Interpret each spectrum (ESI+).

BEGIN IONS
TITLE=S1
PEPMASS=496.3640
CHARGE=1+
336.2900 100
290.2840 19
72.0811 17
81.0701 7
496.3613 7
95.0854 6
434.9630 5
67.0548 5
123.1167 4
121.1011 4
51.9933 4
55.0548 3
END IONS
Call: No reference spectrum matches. Tentative formulas, best first: C28H50NO6+ 0.57. Top candidate: [M+H]+ of C28H49NO6. Assuming C28H50NO6+: peaks explained: 336.2900 C21H38NO2+, 290.2840 C20H36N+, 123.1167 C9H15+, 121.1011 C9H13+, 95.0854 C7H11+, 81.0701 C6H9+, 72.0811 C4H10N+, 67.0548 C5H7+. Elutes at 4.9 min.

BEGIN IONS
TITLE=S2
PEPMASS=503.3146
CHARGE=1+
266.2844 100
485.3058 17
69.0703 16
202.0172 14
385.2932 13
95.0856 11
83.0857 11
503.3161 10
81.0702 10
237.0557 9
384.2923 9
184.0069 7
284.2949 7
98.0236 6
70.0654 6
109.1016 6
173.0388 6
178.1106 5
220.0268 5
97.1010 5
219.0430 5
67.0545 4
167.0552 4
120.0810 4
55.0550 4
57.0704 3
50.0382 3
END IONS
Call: Tentative composition C25H47N2O6S+. Confidence 0.80. Elutes at 4.9 min.
Peaks: 503.3161 C25H47N2O6S+ (precursor); 485.3058 C25H45N2O5S+ (H2O lost); 384.2923 C22H42NO2S+; 284.2949 C18H38NO+; 266.2844 C18H36N+; 220.0268 C7H10NO5S+; 219.0430 C7H11N2O4S+; 202.0172 C7H8NO4S+; 184.0069 C7H6NO3S+; 167.0552 C5H11O6+; 109.1016 C8H13+; 98.0236 C4H4NO2+; 97.1010 C7H13+; 95.0856 C7H11+; 83.0857 C6H11+; 81.0702 C6H9+; 70.0654 C4H8N+; 69.0703 C5H9+; 67.0545 C5H7+

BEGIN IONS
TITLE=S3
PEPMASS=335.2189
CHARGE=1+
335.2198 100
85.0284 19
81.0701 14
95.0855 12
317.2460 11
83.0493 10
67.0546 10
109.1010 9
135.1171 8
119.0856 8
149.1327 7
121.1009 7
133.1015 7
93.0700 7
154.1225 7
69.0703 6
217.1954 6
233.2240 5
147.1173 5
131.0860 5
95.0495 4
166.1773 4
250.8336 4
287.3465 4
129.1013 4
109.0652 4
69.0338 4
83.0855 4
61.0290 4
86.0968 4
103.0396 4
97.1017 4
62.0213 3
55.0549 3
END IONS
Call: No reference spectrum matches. No confident formula. Small ions: 154.1225 C9H16NO+, 149.1327 C11H17+, 135.1171 C10H15+, 133.1015 C10H13+, 131.0860 C10H11+, 121.1009 C9H13+, 119.0856 C9H11+, 109.1010 C8H13+, 109.0652 C7H9O+, 103.0396 C4H7O3+, 97.1017 C7H13+, 95.0855 C7H11+, 95.0495 C6H7O+, 93.0700 C7H9+, 86.0968 C5H12N+, 85.0284 C4H5O2+, 83.0855 C6H11+, 83.0493 C5H7O+, 81.0701 C6H9+, 69.0703 C5H9+, 69.0338 C4H5O+, 67.0546 C5H7+. Elutes at 4.9 min.

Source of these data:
Source: Homo sapiens
Acquired on: Q Exactive
Study design: Pilot metabolomics of people with rheumatoid arthritis on a diet intervention. Feces, blood plasma and blood serum were sampled before (day -14), at start (day 0) and after (day +14) the diet.
Treatment: Rox diet
Material: feces
Time: 14 days after diet start
Clinical group: rheumatoid arthritis
Data set: Pilot Data - Human Rheumatoid arthritis
MassIVE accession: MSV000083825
